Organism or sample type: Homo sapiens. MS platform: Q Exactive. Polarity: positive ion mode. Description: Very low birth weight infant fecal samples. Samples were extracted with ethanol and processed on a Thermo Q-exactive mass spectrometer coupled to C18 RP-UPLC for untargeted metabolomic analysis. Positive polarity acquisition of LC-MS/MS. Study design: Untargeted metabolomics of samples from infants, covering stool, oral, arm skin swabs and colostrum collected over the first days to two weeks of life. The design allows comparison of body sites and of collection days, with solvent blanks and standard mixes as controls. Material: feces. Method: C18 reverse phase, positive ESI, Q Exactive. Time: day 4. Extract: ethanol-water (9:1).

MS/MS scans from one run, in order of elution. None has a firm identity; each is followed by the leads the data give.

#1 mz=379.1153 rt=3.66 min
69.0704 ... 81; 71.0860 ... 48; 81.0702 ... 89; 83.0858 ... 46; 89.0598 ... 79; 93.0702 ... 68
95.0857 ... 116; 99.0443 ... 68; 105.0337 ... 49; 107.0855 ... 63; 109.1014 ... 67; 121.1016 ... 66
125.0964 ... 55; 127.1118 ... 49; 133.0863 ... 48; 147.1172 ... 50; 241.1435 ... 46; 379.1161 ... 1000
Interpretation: C20H20NaO6+; most likely C20H20O6 as [M+Na]+. No structure assigned. Confidence 0.75.
Fragment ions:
  m/z 69.0704 C5H9+
  m/z 71.0860 C5H11+
  m/z 81.0702 C6H9+
  m/z 83.0858 C6H11+
  m/z 89.0598 C4H9O2+
  m/z 93.0702 C7H9+
  m/z 95.0857 C7H11+
  m/z 99.0443 C5H7O2+
  m/z 105.0337 C7H5O+
  m/z 107.0855 C8H11+
  m/z 109.1014 C8H13+
  m/z 121.1016 C9H13+
  m/z 125.0964 C8H13O+
  m/z 127.1118 C8H15O+
  m/z 133.0863 C6H13O3+
  m/z 147.1172 C11H15+
  m/z 379.1161 precursor
Candidates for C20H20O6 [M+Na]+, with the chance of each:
  Pluviatilol, COc1cc(C2OCC3C(c4ccc5c(c4)OCO5)OCC23)ccc1O: 15%
  not listed: 85%

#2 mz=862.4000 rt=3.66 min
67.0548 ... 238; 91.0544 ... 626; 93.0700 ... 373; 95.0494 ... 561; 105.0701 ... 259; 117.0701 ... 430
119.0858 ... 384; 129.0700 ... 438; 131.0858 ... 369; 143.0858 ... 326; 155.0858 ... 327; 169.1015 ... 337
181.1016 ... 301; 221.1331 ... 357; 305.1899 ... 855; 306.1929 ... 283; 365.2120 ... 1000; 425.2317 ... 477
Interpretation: Fragments with one fitting formula: 169.1015 C13H13+, 155.0858 C12H11+, 143.0858 C11H11+, 131.0858 C10H11+, 129.0700 C10H9+, 119.0858 C9H11+, 117.0701 C9H9+, 105.0701 C8H9+, 93.0700 C7H9+, 91.0544 C7H7+, 67.0548 C5H7+. Commonly read as 91.0544 (benzyl or tropylium), though other structures fit.

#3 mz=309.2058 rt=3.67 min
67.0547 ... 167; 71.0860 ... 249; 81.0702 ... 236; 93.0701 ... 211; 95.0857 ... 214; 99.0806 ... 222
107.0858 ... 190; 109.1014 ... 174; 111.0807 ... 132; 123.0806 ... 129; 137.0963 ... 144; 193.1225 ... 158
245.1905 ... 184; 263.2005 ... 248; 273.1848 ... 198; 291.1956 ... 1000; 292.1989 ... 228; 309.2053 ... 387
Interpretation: A weak lead: FA 18:4;O2, C18H28O4, [M+H]+. Confidence 0.57.
Fragment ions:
  m/z 67.0547 C5H7+
  m/z 71.0860 C5H11+
  m/z 81.0702 C6H9+
  m/z 93.0701 C7H9+
  m/z 95.0857 C7H11+
  m/z 99.0806 C6H11O+
  m/z 107.0858 C8H11+
  m/z 109.1014 C8H13+
  m/z 111.0807 C7H11O+
  m/z 123.0806 C8H11O+
  m/z 137.0963 C9H13O+
  m/z 193.1225 C12H17O2+
  m/z 245.1905 C17H25O+
  m/z 263.2005 C17H27O2+
  m/z 273.1848 C18H25O2+
  m/z 291.1956 C18H27O3+
  m/z 309.2053 precursor

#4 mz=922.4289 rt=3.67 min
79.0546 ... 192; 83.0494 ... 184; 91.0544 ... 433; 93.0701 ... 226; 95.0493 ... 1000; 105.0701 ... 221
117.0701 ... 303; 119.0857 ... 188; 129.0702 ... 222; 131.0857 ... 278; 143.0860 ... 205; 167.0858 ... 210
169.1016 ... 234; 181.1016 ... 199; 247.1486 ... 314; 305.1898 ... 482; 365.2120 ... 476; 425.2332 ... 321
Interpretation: Fragments with one fitting formula: 169.1016 C13H13+, 143.0860 C11H11+, 131.0857 C10H11+, 129.0702 C10H9+, 119.0857 C9H11+, 117.0701 C9H9+, 105.0701 C8H9+, 93.0701 C7H9+, 91.0544 C7H7+, 79.0546 C6H7+. Commonly read as 91.0544 (benzyl or tropylium), though other structures fit.

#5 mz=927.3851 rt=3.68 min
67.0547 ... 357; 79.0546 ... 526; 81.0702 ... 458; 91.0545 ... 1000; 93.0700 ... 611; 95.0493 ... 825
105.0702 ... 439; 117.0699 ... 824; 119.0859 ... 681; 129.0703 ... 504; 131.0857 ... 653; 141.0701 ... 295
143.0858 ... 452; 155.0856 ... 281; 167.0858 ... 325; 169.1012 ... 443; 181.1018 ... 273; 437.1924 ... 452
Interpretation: Fragments with one fitting formula: 169.1012 C13H13+, 155.0856 C12H11+, 143.0858 C11H11+, 141.0701 C11H9+, 131.0857 C10H11+, 129.0703 C10H9+, 119.0859 C9H11+, 117.0699 C9H9+, 105.0702 C8H9+, 93.0700 C7H9+, 91.0545 C7H7+, 81.0702 C6H9+, 79.0546 C6H7+, 67.0547 C5H7+. Commonly read as 91.0545 (benzyl or tropylium), though other structures fit.

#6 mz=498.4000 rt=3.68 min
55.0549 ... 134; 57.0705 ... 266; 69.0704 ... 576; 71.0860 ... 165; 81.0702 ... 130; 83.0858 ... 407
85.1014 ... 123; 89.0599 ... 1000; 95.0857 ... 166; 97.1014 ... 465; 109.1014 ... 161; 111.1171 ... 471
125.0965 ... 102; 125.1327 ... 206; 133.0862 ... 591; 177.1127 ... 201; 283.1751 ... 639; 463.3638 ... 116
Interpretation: [M+NH4]+ of C25H52O8; a weak lead is CCCCCCCCCCCOCCOCCOCCOCCOCCOCCOCCO or something close to it. Confidence 0.52.
Fragment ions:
  m/z 55.0549 C4H7+
  m/z 57.0705 C4H9+
  m/z 69.0704 C5H9+
  m/z 71.0860 C5H11+
  m/z 81.0702 C6H9+
  m/z 83.0858 C6H11+
  m/z 85.1014 C6H13+
  m/z 89.0599 C4H9O2+
  m/z 95.0857 C7H11+
  m/z 97.1014 C7H13+
  m/z 109.1014 C8H13+
  m/z 111.1171 C8H15+
  m/z 125.0965 C8H13O+
  m/z 125.1327 C9H17+
  m/z 133.0862 C6H13O3+
  m/z 177.1127 C8H17O4+
  m/z 283.1751 C12H27O7+
  m/z 463.3638 C25H51O7+
Candidates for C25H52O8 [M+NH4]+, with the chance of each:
  CCCCCCCCCCCC(O)COCCOCCOCCOCCOCCOCCO (in silico): 10%
  CCCCCCCCCCCOCCOCCOCCOCCOCCOCCOCCO: 4%
  not listed: 86%

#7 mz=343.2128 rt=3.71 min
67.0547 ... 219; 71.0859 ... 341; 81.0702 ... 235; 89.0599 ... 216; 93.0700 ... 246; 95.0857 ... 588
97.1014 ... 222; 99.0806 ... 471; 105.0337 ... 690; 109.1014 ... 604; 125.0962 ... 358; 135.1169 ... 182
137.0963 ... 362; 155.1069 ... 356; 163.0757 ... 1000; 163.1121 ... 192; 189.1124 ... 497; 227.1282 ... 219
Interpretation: C18H31O6+; most likely C18H30O6 as [M+H]+. No structure assigned. Confidence 0.81.
Fragment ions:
  m/z 67.0547 C5H7+
  m/z 71.0859 C5H11+
  m/z 81.0702 C6H9+
  m/z 89.0599 C4H9O2+
  m/z 93.0700 C7H9+
  m/z 95.0857 C7H11+
  m/z 97.1014 C7H13+
  m/z 99.0806 C6H11O+
  m/z 105.0337 C7H5O+
  m/z 109.1014 C8H13+
  m/z 125.0962 C8H13O+
  m/z 135.1169 C10H15+
  m/z 137.0963 C9H13O+
  m/z 155.1069 C9H15O2+
  m/z 163.0757 C10H11O2+
  m/z 163.1121 C11H15O+
  m/z 189.1124 C9H17O4+
  m/z 227.1282 C12H19O4+

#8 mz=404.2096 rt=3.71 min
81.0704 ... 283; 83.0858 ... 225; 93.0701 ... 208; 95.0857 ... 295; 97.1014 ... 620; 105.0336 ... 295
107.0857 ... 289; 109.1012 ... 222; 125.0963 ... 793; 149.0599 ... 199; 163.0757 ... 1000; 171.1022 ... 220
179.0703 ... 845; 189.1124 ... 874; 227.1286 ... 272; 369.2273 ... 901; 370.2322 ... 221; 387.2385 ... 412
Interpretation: Fragments with one fitting formula: 109.1012 C8H13+, 107.0857 C8H11+, 97.1014 C7H13+, 95.0857 C7H11+, 93.0701 C7H9+, 83.0858 C6H11+, 81.0704 C6H9+.

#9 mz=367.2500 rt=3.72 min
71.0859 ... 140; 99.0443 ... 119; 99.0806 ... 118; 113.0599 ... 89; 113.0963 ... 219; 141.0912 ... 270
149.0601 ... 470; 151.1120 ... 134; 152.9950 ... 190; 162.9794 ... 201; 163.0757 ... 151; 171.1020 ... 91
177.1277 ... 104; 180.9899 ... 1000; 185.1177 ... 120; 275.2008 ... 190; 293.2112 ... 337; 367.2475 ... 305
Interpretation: C21H35O5+; most likely C21H34O5 as [M+H]+. No structure assigned. A better scan would help confirm this. Confidence 0.77.
Fragment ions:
  m/z 71.0859 C5H11+
  m/z 99.0443 C5H7O2+
  m/z 99.0806 C6H11O+
  m/z 113.0599 C6H9O2+
  m/z 113.0963 C7H13O+
  m/z 141.0912 C8H13O2+
  m/z 149.0601 C9H9O2+
  m/z 151.1120 C10H15O+
  m/z 163.0757 C10H11O2+
  m/z 171.1020 C9H15O3+
  m/z 177.1277 C12H17O+
  m/z 185.1177 C10H17O3+
  m/z 275.2008 C18H27O2+
  m/z 293.2112 C18H29O3+
  m/z 367.2475 precursor

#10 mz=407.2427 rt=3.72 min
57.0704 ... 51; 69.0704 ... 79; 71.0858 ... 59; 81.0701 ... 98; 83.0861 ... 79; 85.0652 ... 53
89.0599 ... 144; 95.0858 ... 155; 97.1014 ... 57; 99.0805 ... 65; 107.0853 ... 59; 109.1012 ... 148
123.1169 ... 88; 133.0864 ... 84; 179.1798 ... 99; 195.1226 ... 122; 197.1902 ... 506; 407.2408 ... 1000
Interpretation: Ion formula probably C21H36NaO6+. Confidence 0.64.
Fragment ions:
  m/z 57.0704 C4H9+
  m/z 69.0704 C5H9+
  m/z 71.0858 C5H11+
  m/z 81.0701 C6H9+
  m/z 83.0861 C6H11+
  m/z 85.0652 C5H9O+
  m/z 95.0858 C7H11+
  m/z 97.1014 C7H13+
  m/z 99.0805 C6H11O+
  m/z 107.0853 C8H11+
  m/z 109.1012 C8H13+
  m/z 123.1169 C9H15+
  m/z 179.1798 C13H23+
  m/z 195.1226 C8H19O5+
  m/z 197.1902 C13H25O+
  m/z 407.2408 precursor

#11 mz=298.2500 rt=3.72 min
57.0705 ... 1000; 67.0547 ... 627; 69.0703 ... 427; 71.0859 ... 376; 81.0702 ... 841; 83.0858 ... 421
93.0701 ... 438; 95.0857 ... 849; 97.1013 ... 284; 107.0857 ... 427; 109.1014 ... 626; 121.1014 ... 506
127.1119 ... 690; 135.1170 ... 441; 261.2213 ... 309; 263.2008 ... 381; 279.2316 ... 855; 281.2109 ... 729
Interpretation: Fragments with one fitting formula: 135.1170 C10H15+, 121.1014 C9H13+, 109.1014 C8H13+, 107.0857 C8H11+, 97.1013 C7H13+, 95.0857 C7H11+, 93.0701 C7H9+, 83.0858 C6H11+, 81.0702 C6H9+, 71.0859 C5H11+, 69.0703 C5H9+, 67.0547 C5H7+, 57.0705 C4H9+. Tentative formulas, best first: C16H32N3O2+ (score 0.20, explains 100%).

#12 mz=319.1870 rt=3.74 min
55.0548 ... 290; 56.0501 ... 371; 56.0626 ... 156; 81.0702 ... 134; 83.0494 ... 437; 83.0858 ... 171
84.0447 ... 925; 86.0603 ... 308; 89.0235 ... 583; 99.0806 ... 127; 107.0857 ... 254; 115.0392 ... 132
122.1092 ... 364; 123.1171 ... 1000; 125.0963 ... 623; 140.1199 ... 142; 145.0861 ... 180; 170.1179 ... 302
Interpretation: C14H27N2O6+; most likely C14H23NO6 as [M+NH4]+. No structure assigned. Another ion of the same compound would help confirm this. Confidence 0.81.
Fragment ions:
  m/z 55.0548 C4H7+
  m/z 56.0501 C3H6N+
  m/z 81.0702 C6H9+
  m/z 83.0494 C5H7O+
  m/z 83.0858 C6H11+
  m/z 84.0447 C4H6NO+
  m/z 86.0603 C4H8NO+
  m/z 89.0235 C3H5O3+
  m/z 99.0806 C6H11O+
  m/z 107.0857 C8H11+
  m/z 115.0392 C5H7O3+
  m/z 123.1171 C9H15+
  m/z 125.0963 C8H13O+
  m/z 145.0861 C7H13O3+
  m/z 170.1179 C9H16NO2+

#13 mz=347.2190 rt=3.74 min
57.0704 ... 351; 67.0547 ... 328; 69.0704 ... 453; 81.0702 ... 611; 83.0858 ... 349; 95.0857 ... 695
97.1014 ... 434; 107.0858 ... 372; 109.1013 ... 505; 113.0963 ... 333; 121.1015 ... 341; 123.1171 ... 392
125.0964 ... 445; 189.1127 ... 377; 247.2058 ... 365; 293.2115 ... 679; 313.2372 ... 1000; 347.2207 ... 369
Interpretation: C19H32NaO4+; most likely C19H32O4 as [M+Na]+. No structure assigned. A better scan would help confirm this. Confidence 0.75.
Fragment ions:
  m/z 57.0704 C4H9+
  m/z 67.0547 C5H7+
  m/z 69.0704 C5H9+
  m/z 81.0702 C6H9+
  m/z 83.0858 C6H11+
  m/z 95.0857 C7H11+
  m/z 97.1014 C7H13+
  m/z 107.0858 C8H11+
  m/z 109.1013 C8H13+
  m/z 113.0963 C7H13O+
  m/z 121.1015 C9H13+
  m/z 123.1171 C9H15+
  m/z 125.0964 C8H13O+
  m/z 189.1127 C9H17O4+
  m/z 247.2058 C17H27O+
  m/z 293.2115 C18H29O3+
  m/z 347.2207 precursor

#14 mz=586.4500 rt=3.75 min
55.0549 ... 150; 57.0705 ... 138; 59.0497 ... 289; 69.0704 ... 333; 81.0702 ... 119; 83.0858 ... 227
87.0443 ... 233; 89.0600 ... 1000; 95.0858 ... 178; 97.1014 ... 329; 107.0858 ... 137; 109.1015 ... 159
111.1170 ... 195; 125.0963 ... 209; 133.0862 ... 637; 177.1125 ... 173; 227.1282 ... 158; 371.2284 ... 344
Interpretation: [M+NH4]+ of C29H60O10; a weak lead is CCCCCCCCCCCOCCOCCOCCOCCOCCOCCOCCOCCOCCO or something close to it. Confidence 0.52.
Fragment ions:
  m/z 55.0549 C4H7+
  m/z 57.0705 C4H9+
  m/z 59.0497 C3H7O+
  m/z 69.0704 C5H9+
  m/z 81.0702 C6H9+
  m/z 83.0858 C6H11+
  m/z 87.0443 C4H7O2+
  m/z 89.0600 C4H9O2+
  m/z 95.0858 C7H11+
  m/z 97.1014 C7H13+
  m/z 107.0858 C8H11+
  m/z 109.1015 C8H13+
  m/z 111.1170 C8H15+
  m/z 125.0963 C8H13O+
  m/z 133.0862 C6H13O3+
  m/z 177.1125 C8H17O4+
  m/z 227.1282 C12H19O4+
  m/z 371.2284 C16H35O9+
Candidates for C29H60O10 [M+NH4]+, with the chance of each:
  CCCCCCCCCCCC(O)COCCOCCOCCOCCOCCOCCOCCOCCO (in silico): 11%
  CCCCCCCCCCCOCCOCCOCCOCCOCCOCCOCCOCCOCCO: 5%
  not listed: 84%

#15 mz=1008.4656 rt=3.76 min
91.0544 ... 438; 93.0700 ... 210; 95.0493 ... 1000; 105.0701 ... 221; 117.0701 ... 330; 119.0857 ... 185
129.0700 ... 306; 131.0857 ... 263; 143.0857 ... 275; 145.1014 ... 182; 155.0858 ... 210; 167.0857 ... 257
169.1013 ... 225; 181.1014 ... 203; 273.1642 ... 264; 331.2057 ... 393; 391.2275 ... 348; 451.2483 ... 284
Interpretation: Fragments with one fitting formula: 169.1013 C13H13+, 155.0858 C12H11+, 145.1014 C11H13+, 143.0857 C11H11+, 131.0857 C10H11+, 129.0700 C10H9+, 119.0857 C9H11+, 117.0701 C9H9+, 105.0701 C8H9+, 93.0700 C7H9+, 91.0544 C7H7+. Commonly read as 91.0544 (benzyl or tropylium), though other structures fit.

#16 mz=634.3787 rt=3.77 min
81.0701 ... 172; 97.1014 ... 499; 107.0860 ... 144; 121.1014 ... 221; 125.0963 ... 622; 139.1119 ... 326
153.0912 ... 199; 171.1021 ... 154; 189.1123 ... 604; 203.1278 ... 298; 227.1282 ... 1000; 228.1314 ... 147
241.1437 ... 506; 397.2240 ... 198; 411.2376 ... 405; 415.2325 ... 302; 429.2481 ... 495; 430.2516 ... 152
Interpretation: Ion formula probably C31H56NO12+.
Fragment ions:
  m/z 81.0701 C6H9+
  m/z 97.1014 C7H13+
  m/z 107.0860 C8H11+
  m/z 121.1014 C9H13+
  m/z 125.0963 C8H13O+
  m/z 139.1119 C9H15O+
  m/z 153.0912 C9H13O2+
  m/z 171.1021 C9H15O3+
  m/z 189.1123 C9H17O4+
  m/z 203.1278 C10H19O4+
  m/z 227.1282 C12H19O4+
  m/z 241.1437 C13H21O4+
  m/z 397.2240 C21H33O7+
  m/z 411.2376 C22H35O7+
  m/z 415.2325 C21H35O8+
  m/z 429.2481 C22H37O8+

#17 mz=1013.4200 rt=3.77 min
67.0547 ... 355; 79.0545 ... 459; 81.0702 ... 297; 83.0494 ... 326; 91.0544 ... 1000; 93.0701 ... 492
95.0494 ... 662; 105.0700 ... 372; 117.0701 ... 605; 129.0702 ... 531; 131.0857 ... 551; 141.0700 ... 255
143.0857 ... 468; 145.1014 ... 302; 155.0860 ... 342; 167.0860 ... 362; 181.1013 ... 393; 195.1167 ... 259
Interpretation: Fragments with one fitting formula: 155.0860 C12H11+, 145.1014 C11H13+, 143.0857 C11H11+, 141.0700 C11H9+, 131.0857 C10H11+, 129.0702 C10H9+, 117.0701 C9H9+, 105.0700 C8H9+, 93.0701 C7H9+, 91.0544 C7H7+, 81.0702 C6H9+, 79.0545 C6H7+, 67.0547 C5H7+. Commonly read as 91.0544 (benzyl or tropylium), though other structures fit.

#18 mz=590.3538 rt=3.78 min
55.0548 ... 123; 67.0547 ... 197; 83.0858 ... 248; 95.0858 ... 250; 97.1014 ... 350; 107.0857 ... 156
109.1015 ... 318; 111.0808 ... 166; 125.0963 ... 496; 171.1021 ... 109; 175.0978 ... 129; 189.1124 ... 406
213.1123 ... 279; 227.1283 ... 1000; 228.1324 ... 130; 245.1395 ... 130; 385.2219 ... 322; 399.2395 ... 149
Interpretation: Fragments with one fitting formula: 109.1015 C8H13+, 107.0857 C8H11+, 97.1014 C7H13+, 95.0858 C7H11+, 83.0858 C6H11+, 67.0547 C5H7+, 55.0548 C4H7+. Tentative formulas, best first: C29H52NO11+ (score 0.28, explains 96%).

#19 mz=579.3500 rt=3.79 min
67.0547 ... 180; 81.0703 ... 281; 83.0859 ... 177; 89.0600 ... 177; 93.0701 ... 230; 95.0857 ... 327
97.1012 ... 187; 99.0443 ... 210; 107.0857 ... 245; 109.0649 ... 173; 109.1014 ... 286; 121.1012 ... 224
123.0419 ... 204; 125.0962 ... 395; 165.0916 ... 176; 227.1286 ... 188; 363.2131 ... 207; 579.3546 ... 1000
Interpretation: Fragments with one fitting formula: 121.1012 C9H13+, 109.1014 C8H13+, 107.0857 C8H11+, 97.1012 C7H13+, 95.0857 C7H11+, 93.0701 C7H9+, 89.0600 C4H9O2+, 83.0859 C6H11+, 81.0703 C6H9+, 67.0547 C5H7+. Commonly read as 89.0600 (polyethylene glycol unit), though other structures fit. Tentative formulas, best first: C30H52NaO9+ (score 0.13, explains 100%).

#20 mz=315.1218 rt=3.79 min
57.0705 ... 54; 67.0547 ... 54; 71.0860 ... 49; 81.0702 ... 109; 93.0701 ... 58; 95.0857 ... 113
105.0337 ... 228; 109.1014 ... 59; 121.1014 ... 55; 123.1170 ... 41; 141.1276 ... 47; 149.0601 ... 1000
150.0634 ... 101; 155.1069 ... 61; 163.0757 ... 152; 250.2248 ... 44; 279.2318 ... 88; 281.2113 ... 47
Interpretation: C18H19O5+; most likely C18H18O5 as [M+H]+. No structure assigned. A better scan would help confirm this. Confidence 0.77.
Fragment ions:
  m/z 57.0705 C4H9+
  m/z 67.0547 C5H7+
  m/z 71.0860 C5H11+
  m/z 81.0702 C6H9+
  m/z 93.0701 C7H9+
  m/z 95.0857 C7H11+
  m/z 105.0337 C7H5O+
  m/z 109.1014 C8H13+
  m/z 121.1014 C9H13+
  m/z 149.0601 C9H9O2+
  m/z 163.0757 C10H11O2+
Candidates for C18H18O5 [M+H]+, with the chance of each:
  Diethylene glycol dibenzoate, O=C(OCCOCCOC(=O)c1ccccc1)c1ccccc1: 31%
  not listed: 69%

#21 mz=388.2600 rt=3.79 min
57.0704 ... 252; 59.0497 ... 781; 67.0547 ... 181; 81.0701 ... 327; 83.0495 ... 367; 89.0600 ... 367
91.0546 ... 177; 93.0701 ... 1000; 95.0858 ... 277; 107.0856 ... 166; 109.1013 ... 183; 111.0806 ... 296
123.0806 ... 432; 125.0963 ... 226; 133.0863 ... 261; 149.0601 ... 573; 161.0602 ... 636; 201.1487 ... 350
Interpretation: Fragments with one fitting formula: 109.1013 C8H13+, 107.0856 C8H11+, 95.0858 C7H11+, 93.0701 C7H9+, 91.0546 C7H7+, 89.0600 C4H9O2+, 81.0701 C6H9+, 67.0547 C5H7+, 59.0497 C3H7O+, 57.0704 C4H9+. Commonly read as 91.0546 (benzyl or tropylium), 89.0600 (polyethylene glycol unit), though other structures fit.

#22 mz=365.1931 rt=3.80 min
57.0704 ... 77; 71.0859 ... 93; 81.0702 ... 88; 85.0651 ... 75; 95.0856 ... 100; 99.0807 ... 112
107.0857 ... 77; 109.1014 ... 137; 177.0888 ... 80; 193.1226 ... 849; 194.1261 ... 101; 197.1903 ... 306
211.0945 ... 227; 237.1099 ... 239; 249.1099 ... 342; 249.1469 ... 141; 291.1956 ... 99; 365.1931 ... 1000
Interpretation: Ion formula probably C18H30NaO6+. Another ion of the same compound would help confirm this. Confidence 0.55.
Fragment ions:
  m/z 57.0704 C4H9+
  m/z 71.0859 C5H11+
  m/z 81.0702 C6H9+
  m/z 85.0651 C5H9O+
  m/z 95.0856 C7H11+
  m/z 99.0807 C6H11O+
  m/z 107.0857 C8H11+
  m/z 109.1014 C8H13+
  m/z 177.0888 C9H14NaO2+
  m/z 193.1226 C12H17O2+
  m/z 197.1903 C13H25O+
  m/z 211.0945 C9H16NaO4+
  m/z 237.1099 C11H18NaO4+
  m/z 249.1099 C12H18NaO4+
  m/z 249.1469 C13H22NaO3+
  m/z 291.1956 C18H27O3+
  m/z 365.1931 precursor

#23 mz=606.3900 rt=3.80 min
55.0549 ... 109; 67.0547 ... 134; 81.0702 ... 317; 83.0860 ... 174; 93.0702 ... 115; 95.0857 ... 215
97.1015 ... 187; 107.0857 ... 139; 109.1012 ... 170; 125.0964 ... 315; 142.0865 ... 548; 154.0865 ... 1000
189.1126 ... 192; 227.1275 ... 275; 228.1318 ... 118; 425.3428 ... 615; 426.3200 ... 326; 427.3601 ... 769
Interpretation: Fragments with one fitting formula: 109.1012 C8H13+, 107.0857 C8H11+, 97.1015 C7H13+, 95.0857 C7H11+, 93.0702 C7H9+, 83.0860 C6H11+, 81.0702 C6H9+, 67.0547 C5H7+, 55.0549 C4H7+.

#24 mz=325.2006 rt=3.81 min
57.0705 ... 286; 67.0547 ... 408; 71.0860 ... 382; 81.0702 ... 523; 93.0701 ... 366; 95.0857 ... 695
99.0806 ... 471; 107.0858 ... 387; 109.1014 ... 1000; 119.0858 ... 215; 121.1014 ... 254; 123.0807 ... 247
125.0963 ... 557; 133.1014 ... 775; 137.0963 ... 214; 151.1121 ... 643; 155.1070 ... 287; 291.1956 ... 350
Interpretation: Ion formula probably C18H29O5+. Confidence 0.85.
Fragment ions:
  m/z 57.0705 C4H9+
  m/z 67.0547 C5H7+
  m/z 71.0860 C5H11+
  m/z 81.0702 C6H9+
  m/z 93.0701 C7H9+
  m/z 95.0857 C7H11+
  m/z 99.0806 C6H11O+
  m/z 107.0858 C8H11+
  m/z 109.1014 C8H13+
  m/z 119.0858 C9H11+
  m/z 121.1014 C9H13+
  m/z 123.0807 C8H11O+
  m/z 125.0963 C8H13O+
  m/z 133.1014 C10H13+
  m/z 137.0963 C9H13O+
  m/z 151.1121 C10H15O+
  m/z 155.1070 C9H15O2+

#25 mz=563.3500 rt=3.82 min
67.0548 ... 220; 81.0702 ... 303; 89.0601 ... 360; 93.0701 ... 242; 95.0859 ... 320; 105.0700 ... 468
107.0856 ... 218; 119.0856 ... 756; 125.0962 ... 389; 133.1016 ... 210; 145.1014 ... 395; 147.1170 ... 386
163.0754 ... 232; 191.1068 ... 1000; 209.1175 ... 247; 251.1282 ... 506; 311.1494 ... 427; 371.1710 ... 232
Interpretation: Fragments with one fitting formula: 147.1170 C11H15+, 145.1014 C11H13+, 133.1016 C10H13+, 119.0856 C9H11+, 107.0856 C8H11+, 105.0700 C8H9+, 95.0859 C7H11+, 93.0701 C7H9+, 89.0601 C4H9O2+, 81.0702 C6H9+, 67.0548 C5H7+. Commonly read as 89.0601 (polyethylene glycol unit), though other structures fit.
